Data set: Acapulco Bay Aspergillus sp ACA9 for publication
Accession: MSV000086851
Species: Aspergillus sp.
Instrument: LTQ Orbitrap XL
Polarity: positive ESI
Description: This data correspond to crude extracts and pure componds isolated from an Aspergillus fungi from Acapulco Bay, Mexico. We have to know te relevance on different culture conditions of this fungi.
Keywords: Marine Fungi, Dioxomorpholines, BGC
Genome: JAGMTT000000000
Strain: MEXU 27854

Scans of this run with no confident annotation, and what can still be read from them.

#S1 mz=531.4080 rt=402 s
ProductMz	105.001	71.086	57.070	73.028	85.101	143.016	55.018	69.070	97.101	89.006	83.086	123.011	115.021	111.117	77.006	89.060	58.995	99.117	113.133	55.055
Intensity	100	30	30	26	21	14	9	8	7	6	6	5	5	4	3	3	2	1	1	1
assignment	C3H5O2S+	C5H11+	C4H9+	C3H5O2+	C6H13+	C6H7O2S+	C3H3O+	C5H9+	C7H13+	C3H5OS+	C6H11+	C3H7O3S+	C5H7OS+	C8H15+	-	-	-	-	-	-
Identity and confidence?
[M+H]+ of C30H58O5S; probably CCCCCCCCCCCCOC(=O)CCSCCC(=O)OCCCCCCC(O)CCCCC or a near isomer. Likely class: Carboxylic acids and derivatives.
Ranked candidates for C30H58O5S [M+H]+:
- Didodecyl 3,3'-sulphinylbispropionate, CCCCCCCCCCCCOC(=O)CC[S+]([O-])CCC(=O)OCCCCCCCCCCCC, p=30%
- CCCCCCCCCCCCOC(=O)CCSCCC(=O)OCCCCCCC(O)CCCCC, p=5%
- CCCCCCCCCCCCOC(=O)CCSCC(O)C(=O)OCCCCCCCCCCCC, p=4%
- CC(C)CCCCCCCCCOC(=O)CC[S+]([O-])CCC(=O)OCCCCCCCCCC(C)C (in silico), p=3%
- CCCCCCCCCCCCOC(=O)CCSCCC(=O)OCCCCCCCCCCCCO (in silico), p=3%
- something else, p=55%

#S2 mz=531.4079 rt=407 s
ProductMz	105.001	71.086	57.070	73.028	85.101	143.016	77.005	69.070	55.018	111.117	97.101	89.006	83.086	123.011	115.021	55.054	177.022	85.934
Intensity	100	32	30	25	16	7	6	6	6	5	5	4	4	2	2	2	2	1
assignment	C3H5O2S+	C5H11+	C4H9+	C3H5O2+	C6H13+	C6H7O2S+	C2H5OS+	C5H9+	C3H3O+	C8H15+	C7H13+	C3H5OS+	-	-	-	-	-	-
What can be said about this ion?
[M+H]+ of C30H58O5S; probably CCCCCCCCCCCCOC(=O)CCSCCC(=O)OCCCCCCC(O)CCCCC or a near isomer. Likely class: Carboxylic acids and derivatives.
Ranked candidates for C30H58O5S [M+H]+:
- Didodecyl 3,3'-sulphinylbispropionate, CCCCCCCCCCCCOC(=O)CC[S+]([O-])CCC(=O)OCCCCCCCCCCCC, p=30%
- CCCCCCCCCCCCOC(=O)CCSCCC(=O)OCCCCCCC(O)CCCCC, p=5%
- CCCCCCCCCCCCOC(=O)CCSCC(O)C(=O)OCCCCCCCCCCCC, p=4%
- CC(C)CCCCCCCCCOC(=O)CC[S+]([O-])CCC(=O)OCCCCCCCCCC(C)C (in silico), p=3%
- CCCCCCCCCCCCOC(=O)CCSCCC(=O)OCCCCCCCCCCCCO (in silico), p=3%
- something else, p=55%

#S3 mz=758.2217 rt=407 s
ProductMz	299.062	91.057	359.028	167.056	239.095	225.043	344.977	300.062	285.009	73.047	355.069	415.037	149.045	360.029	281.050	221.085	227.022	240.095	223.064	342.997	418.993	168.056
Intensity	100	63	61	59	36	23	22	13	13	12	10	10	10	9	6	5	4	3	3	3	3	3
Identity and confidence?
Likely siloxane background ion.

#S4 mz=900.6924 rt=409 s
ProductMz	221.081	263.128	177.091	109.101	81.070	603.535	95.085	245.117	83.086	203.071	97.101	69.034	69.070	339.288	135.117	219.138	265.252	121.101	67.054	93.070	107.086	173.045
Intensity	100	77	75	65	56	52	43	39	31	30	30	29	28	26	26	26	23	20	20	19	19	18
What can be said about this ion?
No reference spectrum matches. No confident formula. By mass alone: 135.117 C10H15+, 121.101 C9H13+, 109.101 C8H13+, 107.086 C8H11+, 97.101 C7H13+, 95.085 C7H11+, 93.070 C7H9+, 83.086 C6H11+, 81.070 C6H9+, 69.070 C5H9+, 69.034 C4H5O+, 67.054 C5H7+.

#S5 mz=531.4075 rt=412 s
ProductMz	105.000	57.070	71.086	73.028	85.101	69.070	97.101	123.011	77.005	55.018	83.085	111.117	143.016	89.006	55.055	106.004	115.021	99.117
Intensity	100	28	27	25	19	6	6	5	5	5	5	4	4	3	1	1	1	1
assignment	C3H5O2S+	C4H9+	C5H11+	C3H5O2+	C6H13+	C5H9+	C7H13+	C3H7O3S+	C2H5OS+	C3H3O+	C6H11+	-	-	-	-	-	-	-
Best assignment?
[M+H]+ of C30H58O5S; probably CCCCCCCCCCCCOC(=O)CCSCCC(=O)OCCCCCCC(O)CCCCC or a near isomer. Likely class: Carboxylic acids and derivatives.
Ranked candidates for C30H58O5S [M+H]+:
- Didodecyl 3,3'-sulphinylbispropionate, CCCCCCCCCCCCOC(=O)CC[S+]([O-])CCC(=O)OCCCCCCCCCCCC, p=30%
- CCCCCCCCCCCCOC(=O)CCSCCC(=O)OCCCCCCC(O)CCCCC, p=5%
- CCCCCCCCCCCCOC(=O)CCSCC(O)C(=O)OCCCCCCCCCCCC, p=4%
- CC(C)CCCCCCCCCOC(=O)CC[S+]([O-])CCC(=O)OCCCCCCCCCC(C)C (in silico), p=3%
- CCCCCCCCCCCCOC(=O)CCSCCC(=O)OCCCCCCCCCCCCO (in silico), p=3%
- something else, p=55%

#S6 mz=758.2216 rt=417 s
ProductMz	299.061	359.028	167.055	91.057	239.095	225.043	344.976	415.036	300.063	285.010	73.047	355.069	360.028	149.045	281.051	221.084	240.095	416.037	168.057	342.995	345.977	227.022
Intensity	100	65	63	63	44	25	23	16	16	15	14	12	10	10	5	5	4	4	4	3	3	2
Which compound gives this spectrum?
Likely siloxane background ion.

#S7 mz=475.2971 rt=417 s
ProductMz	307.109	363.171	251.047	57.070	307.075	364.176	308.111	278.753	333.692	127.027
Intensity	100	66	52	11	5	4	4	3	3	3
assignment	C16H20O4P+ loss of C12H24	C20H28O4P+ loss of C8H16	C12H12O4P+	C4H9+	-	-	-	-	-	-
What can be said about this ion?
[M+H]+ of C28H43O4P; best candidate, uncertain: bis(2,4-ditert-butylphenyl) hydrogen phosphate, CC(C)(C)c1ccc(OP(=O)(O)Oc2ccc(C(C)(C)C)cc2C(C)(C)C)c(C(C)(C)C)c1. Likely class: Organic phosphoric acids and derivatives.
Ranked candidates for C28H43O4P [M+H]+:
- bis(2,4-ditert-butylphenyl) hydrogen phosphate, CC(C)(C)c1ccc(OP(=O)(O)Oc2ccc(C(C)(C)C)cc2C(C)(C)C)c(C(C)(C)C)c1, p=57%
- something else, p=43%

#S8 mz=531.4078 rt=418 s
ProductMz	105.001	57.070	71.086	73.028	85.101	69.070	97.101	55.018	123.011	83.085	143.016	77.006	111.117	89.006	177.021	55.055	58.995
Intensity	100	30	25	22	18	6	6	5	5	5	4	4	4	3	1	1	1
assignment	C3H5O2S+	C4H9+	C5H11+	C3H5O2+	C6H13+	C5H9+	C7H13+	C3H3O+	C3H7O3S+	C6H11+	C6H7O2S+	C2H5OS+	-	-	-	-	-
What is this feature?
[M+H]+ of C30H58O5S; probably CCCCCCCCCCCCOC(=O)CCSCCC(=O)OCCCCCCC(O)CCCCC or a near isomer. Likely class: Carboxylic acids and derivatives.
Ranked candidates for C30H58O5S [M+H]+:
- Didodecyl 3,3'-sulphinylbispropionate, CCCCCCCCCCCCOC(=O)CC[S+]([O-])CCC(=O)OCCCCCCCCCCCC, p=30%
- CCCCCCCCCCCCOC(=O)CCSCCC(=O)OCCCCCCC(O)CCCCC, p=5%
- CCCCCCCCCCCCOC(=O)CCSCC(O)C(=O)OCCCCCCCCCCCC, p=4%
- CC(C)CCCCCCCCCOC(=O)CC[S+]([O-])CCC(=O)OCCCCCCCCCC(C)C (in silico), p=3%
- CCCCCCCCCCCCOC(=O)CCSCCC(=O)OCCCCCCCCCCCCO (in silico), p=3%
- something else, p=55%
